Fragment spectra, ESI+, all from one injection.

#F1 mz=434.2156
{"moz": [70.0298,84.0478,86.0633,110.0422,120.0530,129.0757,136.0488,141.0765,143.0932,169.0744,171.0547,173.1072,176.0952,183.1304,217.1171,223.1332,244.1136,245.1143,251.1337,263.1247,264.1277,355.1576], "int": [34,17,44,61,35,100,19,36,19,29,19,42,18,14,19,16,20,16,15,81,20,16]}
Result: Fragments with one fitting formula: 173.1072 C11H13N2+, 143.0932 C5H11N4O+, 141.0765 C5H9N4O+. Observed at 171 s.

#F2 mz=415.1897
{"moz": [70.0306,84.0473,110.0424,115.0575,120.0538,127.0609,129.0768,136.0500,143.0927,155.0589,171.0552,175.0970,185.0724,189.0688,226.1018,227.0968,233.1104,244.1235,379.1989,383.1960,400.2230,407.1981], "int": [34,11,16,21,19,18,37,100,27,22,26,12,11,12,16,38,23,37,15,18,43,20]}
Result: Fragments with one fitting formula: 143.0927 C5H11N4O+, 136.0500 C6H6N3O+. Observed at 143 s.

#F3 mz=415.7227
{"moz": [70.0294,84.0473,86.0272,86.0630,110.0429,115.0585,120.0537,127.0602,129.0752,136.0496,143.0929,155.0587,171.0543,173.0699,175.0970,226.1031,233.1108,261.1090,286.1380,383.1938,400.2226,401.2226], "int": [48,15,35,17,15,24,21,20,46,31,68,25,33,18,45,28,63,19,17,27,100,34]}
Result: Fragments with one fitting formula: 143.0929 C5H11N4O+. Observed at 146 s.

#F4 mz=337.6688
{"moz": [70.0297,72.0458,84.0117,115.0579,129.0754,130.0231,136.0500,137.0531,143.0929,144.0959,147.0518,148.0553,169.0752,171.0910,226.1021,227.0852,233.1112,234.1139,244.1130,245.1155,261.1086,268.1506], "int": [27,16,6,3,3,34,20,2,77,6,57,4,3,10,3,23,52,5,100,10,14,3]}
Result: Fragments with one fitting formula: 136.0500 C6H6N3O+. Observed at 154 s.

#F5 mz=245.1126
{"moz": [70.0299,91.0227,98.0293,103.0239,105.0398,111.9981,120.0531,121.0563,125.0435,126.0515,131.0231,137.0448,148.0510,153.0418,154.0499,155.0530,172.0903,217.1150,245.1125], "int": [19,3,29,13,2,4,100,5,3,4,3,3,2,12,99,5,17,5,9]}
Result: Mass differences fit C3H9NO2 to 154.0499. Fragments with one fitting formula: 154.0499 C7H8NO3+. Observed at 174 s.

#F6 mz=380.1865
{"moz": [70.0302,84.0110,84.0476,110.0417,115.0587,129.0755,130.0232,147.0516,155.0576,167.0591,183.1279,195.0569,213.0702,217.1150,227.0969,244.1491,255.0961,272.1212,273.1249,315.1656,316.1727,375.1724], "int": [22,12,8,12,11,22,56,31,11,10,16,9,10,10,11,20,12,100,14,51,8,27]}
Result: No annotation. Observed at 146 s.

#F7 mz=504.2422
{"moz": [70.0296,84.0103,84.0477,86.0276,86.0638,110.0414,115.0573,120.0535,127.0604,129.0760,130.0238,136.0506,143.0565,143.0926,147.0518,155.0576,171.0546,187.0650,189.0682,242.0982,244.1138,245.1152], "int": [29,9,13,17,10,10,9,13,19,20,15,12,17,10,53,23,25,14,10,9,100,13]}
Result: Fragments with one fitting formula: 143.0926 C5H11N4O+. Observed at 154 s.

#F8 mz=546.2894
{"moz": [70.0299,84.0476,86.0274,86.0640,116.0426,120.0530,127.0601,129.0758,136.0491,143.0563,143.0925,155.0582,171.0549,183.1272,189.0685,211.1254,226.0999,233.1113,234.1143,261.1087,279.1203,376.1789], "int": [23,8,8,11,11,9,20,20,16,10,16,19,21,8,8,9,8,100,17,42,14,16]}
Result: Fragments with one fitting formula: 143.0925 C5H11N4O+. Observed at 164 s.

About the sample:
Species named by the depositors: Skin microbe isolates
MS platform: impact HD
Run details: extract: SPE HLB, 100% MeOH elution; material: culture extract of skin isolate; setting: human skin isolate; medium: TSB
Project: Human Skin Microbiome Isolates
Repository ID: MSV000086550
